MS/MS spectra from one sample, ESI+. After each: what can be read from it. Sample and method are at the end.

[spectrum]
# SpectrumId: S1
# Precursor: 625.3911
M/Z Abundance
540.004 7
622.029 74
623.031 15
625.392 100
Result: Composition C32H58NaO10+; not identified further. Another ion of the same compound would help confirm this. tR 693 s.

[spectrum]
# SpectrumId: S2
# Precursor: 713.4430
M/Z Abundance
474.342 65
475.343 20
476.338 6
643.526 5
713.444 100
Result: Best ion formula, uncertain: C36H66NaO12+. Another ion of the same compound would help confirm this. tR 704 s.

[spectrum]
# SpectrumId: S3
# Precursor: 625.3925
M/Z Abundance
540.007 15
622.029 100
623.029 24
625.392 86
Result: Composition C32H58NaO10+; not identified further. Another ion of the same compound would help confirm this. Much of the strong signal is not assigned to this ion. tR 659 s.

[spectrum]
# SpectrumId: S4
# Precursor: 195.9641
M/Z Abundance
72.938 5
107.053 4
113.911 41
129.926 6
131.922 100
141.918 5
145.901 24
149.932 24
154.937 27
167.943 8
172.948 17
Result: Reads as inorganic or metal-containing ion. tR 741 s.

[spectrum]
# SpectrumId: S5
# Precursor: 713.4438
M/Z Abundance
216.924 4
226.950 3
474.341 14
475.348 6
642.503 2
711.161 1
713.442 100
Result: Best ion formula, uncertain: C36H66NaO12+. Another ion of the same compound would help confirm this. tR 669 s.

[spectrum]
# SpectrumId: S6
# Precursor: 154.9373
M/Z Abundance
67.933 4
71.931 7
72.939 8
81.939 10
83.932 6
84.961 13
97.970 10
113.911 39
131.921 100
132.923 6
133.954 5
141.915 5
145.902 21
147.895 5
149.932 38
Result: Reads as inorganic or metal-containing ion. tR 739 s.

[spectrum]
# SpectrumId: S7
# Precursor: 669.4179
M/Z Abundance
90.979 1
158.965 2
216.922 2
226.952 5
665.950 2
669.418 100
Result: Composition C34H62NaO11+; not identified further. Another ion of the same compound would help confirm this. tR 721 s.

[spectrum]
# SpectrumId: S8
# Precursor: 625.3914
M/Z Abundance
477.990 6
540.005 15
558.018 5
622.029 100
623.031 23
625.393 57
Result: Composition C32H58NaO10+; not identified further. Another ion of the same compound would help confirm this. Much of the strong signal is not assigned to this ion. tR 725 s.

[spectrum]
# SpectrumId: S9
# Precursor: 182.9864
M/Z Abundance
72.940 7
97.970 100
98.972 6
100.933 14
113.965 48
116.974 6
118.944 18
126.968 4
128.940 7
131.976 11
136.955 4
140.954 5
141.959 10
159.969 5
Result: Reads as inorganic or metal-containing ion. tR 740 s.

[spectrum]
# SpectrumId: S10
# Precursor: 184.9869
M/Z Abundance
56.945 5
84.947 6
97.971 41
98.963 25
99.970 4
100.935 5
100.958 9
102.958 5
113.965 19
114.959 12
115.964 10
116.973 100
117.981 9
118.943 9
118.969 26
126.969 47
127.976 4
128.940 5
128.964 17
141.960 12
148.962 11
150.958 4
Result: Reads as inorganic or metal-containing ion. tR 735 s.

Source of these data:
Source: Homo sapiens
Mass spectrometer: maXis
Preparation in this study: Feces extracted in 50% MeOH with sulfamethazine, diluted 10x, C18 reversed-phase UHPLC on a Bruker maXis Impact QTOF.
Sample: clinical group: HIV infection with opioid and methamphetamine addiction; method: C18 RP-UHPLC, Bruker maXis Impact; treatment: with buffer; material: feces; extract: 50% methanol
Study: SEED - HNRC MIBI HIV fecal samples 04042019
Tags: CMI, SEED, HIV, fecal, Human
